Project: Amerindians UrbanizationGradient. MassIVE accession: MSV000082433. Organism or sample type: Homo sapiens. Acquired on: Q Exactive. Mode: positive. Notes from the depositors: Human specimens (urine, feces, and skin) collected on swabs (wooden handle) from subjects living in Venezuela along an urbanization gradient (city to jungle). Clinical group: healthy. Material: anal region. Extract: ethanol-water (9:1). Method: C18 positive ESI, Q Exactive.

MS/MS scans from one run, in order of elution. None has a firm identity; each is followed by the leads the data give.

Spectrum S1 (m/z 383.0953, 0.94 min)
strong (>30%): 383.0946 [precursor] 225.1098
medium (5-30%): 185.0423 [C6H10NaO5+] 221.0423 [C9H10NaO5+] 157.0501 [C7H9O4+] 183.0997 [C8H16NaO3+] 181.0843 [C8H14NaO3+] 353.0927
weak (<5%): 97.0289 [C5H5O2+] 140.0682 270.2781 93.0563
Result: Likely formula C15H20O10 ([M+Na]+, ion C15H20NaO10+). Confidence 0.96.

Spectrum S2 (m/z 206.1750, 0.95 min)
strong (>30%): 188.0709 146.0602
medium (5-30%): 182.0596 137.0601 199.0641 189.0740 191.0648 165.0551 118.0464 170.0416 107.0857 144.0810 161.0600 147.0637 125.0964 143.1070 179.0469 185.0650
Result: Best ion formula, uncertain: C10H24NO3+. Some main peaks are unassigned, so the spectrum may be mixed.

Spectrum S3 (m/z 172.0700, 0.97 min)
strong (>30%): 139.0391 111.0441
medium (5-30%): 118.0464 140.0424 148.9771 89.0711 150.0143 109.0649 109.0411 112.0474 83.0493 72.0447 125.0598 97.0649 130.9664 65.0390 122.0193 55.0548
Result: By mass alone: 89.0711 C3H9N2O+, 72.0447 C3H6NO+.

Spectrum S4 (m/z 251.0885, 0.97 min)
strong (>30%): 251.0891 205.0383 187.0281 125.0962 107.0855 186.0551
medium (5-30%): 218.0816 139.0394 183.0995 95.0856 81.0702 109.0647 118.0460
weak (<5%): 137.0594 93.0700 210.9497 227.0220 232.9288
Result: Best ion formula, uncertain: C11H16NaO5+. Another ion of the same compound would help confirm this.

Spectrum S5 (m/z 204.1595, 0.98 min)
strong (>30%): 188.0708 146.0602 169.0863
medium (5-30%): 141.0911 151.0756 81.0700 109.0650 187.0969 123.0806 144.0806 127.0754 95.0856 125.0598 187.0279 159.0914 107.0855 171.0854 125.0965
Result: Best ion formula, uncertain: C10H22NO3+. A better scan would help confirm this. Some main peaks are unassigned, so the spectrum may be mixed.

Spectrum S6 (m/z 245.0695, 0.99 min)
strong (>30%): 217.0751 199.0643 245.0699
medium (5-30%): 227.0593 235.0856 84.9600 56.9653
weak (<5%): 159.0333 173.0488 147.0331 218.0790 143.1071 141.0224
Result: Likely metal adduct ion. Confidence 0.85.

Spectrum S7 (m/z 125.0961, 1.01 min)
strong (>30%): 84.9599 107.0856 [C8H11+] 125.0962 83.0494 [C5H7O+]
medium (5-30%): 55.0548 [C4H7+] 102.9704 69.0339 [C4H5O+] 79.0545 [C6H7+] 81.0701 [C6H9+] 97.0649 [C6H9O+] 83.0857 [C6H11+] 56.9654 120.9809 69.0703 [C5H9+] 55.0184 [C3H3O+] 91.0543 [C7H7+]
weak (<5%): 105.0700 97.1013
Result: Best ion formula, uncertain: C8H13O+. Possibly formed in the source. Confidence 0.89.

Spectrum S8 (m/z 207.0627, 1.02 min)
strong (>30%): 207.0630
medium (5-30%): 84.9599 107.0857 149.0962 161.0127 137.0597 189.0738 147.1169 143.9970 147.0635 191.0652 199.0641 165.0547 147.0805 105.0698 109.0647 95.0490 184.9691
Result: The ion is C9H12NaO4+. Another ion of the same compound would help confirm this.

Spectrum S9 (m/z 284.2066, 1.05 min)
strong (>30%): 239.1492 [C10H23O6+] 89.0599 [C4H9O2+] 133.0860
medium (5-30%): 215.0595 114.0915 243.0538 250.9870 95.0855 [C7H11+] 99.0443 [C5H7O2+] 240.1528 253.0863
weak (<5%): 197.0488 233.0696 242.9952 177.1119 267.1202 121.0286 81.0700
Result: Likely formula C12H26O6 ([M+NH4]+, ion C12H30NO6+). Class: Organooxygen compounds. Confidence 0.84.
Ranked candidates for C12H26O6 [M+NH4]+: 3,6,9,12,15-Pentaoxaheptadecan-1-ol, CCOCCOCCOCCOCCOCCO: 30% | not listed: 70%

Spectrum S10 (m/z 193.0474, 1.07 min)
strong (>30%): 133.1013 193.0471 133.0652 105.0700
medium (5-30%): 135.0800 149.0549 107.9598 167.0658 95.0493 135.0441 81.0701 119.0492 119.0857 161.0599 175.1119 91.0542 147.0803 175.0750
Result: The ion is C8H10NaO4+. Another ion of the same compound would help confirm this.

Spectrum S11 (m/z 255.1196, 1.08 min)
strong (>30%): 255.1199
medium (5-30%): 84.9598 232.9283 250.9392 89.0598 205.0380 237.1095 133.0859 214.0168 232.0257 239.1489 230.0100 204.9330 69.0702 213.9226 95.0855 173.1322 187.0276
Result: Best ion formula, uncertain: C11H20NaO5+.

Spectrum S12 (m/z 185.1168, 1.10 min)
strong (>30%): 84.9599 125.0598 [C7H9O2+]
medium (5-30%): 85.0649 [C5H9O+] 102.9703 143.9968 109.0649 [C7H9O+] 107.0856 [C8H11+] 167.1068 [C10H15O2+] 111.0804 [C7H11O+] 139.0755 [C8H11O2+] 121.0649 [C8H9O+] 125.0960 162.0073 120.9809 167.0704 149.0963 [C10H13O+] 97.0648 [C6H9O+] 153.0549
Result: Likely formula C10H16O3 ([M+H]+, ion C10H17O3+). Confidence 0.85.

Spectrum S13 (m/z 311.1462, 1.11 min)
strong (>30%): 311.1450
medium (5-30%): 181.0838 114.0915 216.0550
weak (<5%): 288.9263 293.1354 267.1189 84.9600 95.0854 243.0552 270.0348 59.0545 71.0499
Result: Best ion formula, uncertain: C14H24NaO6+. A better scan would help confirm this.

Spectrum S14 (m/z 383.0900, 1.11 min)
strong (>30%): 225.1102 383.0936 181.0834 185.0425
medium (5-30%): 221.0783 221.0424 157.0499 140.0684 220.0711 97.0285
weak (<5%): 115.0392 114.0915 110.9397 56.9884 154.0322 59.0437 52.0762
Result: Not annotated.

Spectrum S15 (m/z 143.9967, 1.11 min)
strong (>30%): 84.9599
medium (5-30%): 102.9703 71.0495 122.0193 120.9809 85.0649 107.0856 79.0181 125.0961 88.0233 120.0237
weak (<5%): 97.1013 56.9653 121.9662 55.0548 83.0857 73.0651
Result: Likely calcium adduct ion: CaC3H6NO3+. Confidence 0.54.

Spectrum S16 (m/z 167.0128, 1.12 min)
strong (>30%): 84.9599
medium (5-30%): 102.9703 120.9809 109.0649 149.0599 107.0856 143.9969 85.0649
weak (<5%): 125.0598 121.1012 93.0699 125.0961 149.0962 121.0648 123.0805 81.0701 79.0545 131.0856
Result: Likely inorganic or metal-containing ion. Confidence 0.80.

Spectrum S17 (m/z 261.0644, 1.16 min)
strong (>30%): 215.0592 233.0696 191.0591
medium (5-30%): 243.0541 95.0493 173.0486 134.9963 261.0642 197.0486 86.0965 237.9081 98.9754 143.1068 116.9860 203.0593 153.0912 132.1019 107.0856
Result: Likely metal adduct ion. Confidence 0.63.

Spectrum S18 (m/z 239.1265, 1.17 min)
strong (>30%): 89.0599 [C4H9O2+] 216.0539 239.1235 133.0861 95.0492 [C6H7O+] 95.0856 [C7H11+] 221.0810 81.0700 [C6H9+]
medium (5-30%): 84.9598 151.0758 [C9H11O2+] 203.1066 [C13H15O2+] 99.0443 [C5H7O2+] 123.0805 179.0699 [C10H11O3+] 111.0808 [C7H11O+] 93.0699 [C7H9+] 221.1174 [C13H17O3+] 109.1012 [C8H13+]
Result: Likely formula C13H18O4 ([M+H]+, ion C13H19O4+). A better scan would help confirm this. Confidence 0.74.

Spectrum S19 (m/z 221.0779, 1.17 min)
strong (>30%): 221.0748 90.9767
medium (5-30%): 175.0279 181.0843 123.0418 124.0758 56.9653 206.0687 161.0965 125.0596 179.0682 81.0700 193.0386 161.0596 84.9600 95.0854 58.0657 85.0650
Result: Mass differences fit C2H2O to 179.0682. By mass alone: 95.0854 C7H11+, 85.0650 C5H9O+, 81.0700 C6H9+, 58.0657 C3H8N+.

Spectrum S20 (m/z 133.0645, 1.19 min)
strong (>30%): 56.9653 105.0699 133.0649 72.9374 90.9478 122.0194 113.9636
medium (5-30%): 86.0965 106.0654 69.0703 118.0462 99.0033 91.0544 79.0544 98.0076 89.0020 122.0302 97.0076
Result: Mass differences fit CO to 105.0699, C2H2O to 91.0544. By mass alone: 105.0699 C8H9+, 91.0544 C7H7+, 86.0965 C5H12N+, 79.0544 C6H7+, 69.0703 C5H9+. Often a marker: 91.0544 (benzyl or tropylium), 86.0965 (leucine or isoleucine immonium); isomers are possible.

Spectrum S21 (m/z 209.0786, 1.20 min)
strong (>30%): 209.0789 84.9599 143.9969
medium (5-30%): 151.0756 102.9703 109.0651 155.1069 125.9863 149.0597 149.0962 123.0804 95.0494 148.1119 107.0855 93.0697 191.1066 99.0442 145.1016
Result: The ion is C9H14NaO4+. Another ion of the same compound would help confirm this.

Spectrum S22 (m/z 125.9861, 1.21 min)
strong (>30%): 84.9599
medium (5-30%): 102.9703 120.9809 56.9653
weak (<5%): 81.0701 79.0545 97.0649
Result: Likely calcium adduct ion: CaC3H4NO2+. Confidence 0.65.

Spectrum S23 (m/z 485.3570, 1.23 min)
strong (>30%): 102.0914 [C5H12NO+] 485.3592 [precursor] 184.1694 [C11H22NO+]
medium (5-30%): 283.1503 140.0684 225.1103 123.1169 [C9H15+] 287.0436 84.0807 [C5H10N+] 330.2165 340.1220
weak (<5%): 62.9929 162.0757 [C6H12NO4+] 94.0858 369.8279 64.0348
Result: Tentatively CC1(C)CC(OC(=O)CCC(=O)OC2CC(C)(C)N(CCO)C(C)(C)C2)CC(C)(C)N1CCO or a related isomer (C26H48N2O6, [M+H]+). Confidence 0.52.
Ranked candidates for C26H48N2O6 [M+H]+: CC1(C)CC(OC(=O)CCC(=O)OC2CC(C)(C)N(CCO)C(C)(C)C2)CC(C)(C)N1CCO: 39% | CCON1C(C)(C)CC(OC(=O)CCC(=O)OC2CC(C)(C)N(OCC)C(C)(C)C2)CC1(C)C: 6% | not listed: 55%

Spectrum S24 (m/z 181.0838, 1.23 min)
strong (>30%): 181.0840 [precursor]
medium (5-30%): 93.0699 [C7H9+] 121.0649 [C8H9O+] 135.0804 123.0442 163.0754 95.0492 [C6H7O+] 99.0441 [C5H7O2+] 111.9684 107.0857 [C8H11+] 139.0754 [C8H11O2+]
weak (<5%): 111.0442 [C6H7O2+] 83.0493 [C5H7O+] 137.0180 56.9652 125.0597 [C7H9O2+] 91.0543 [C7H7+] 139.9821
Result: Best ion formula, uncertain: C8H14NaO3+. The call may need more than this one scan. Confidence 0.72.

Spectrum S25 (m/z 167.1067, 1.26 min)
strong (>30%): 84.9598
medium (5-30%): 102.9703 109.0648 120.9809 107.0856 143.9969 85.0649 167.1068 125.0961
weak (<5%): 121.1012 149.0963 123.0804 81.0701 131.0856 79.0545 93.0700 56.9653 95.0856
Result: Likely formula C10H14O2 ([M+H]+, ion C10H15O2+). Some main peaks are unassigned, so the spectrum may be mixed.
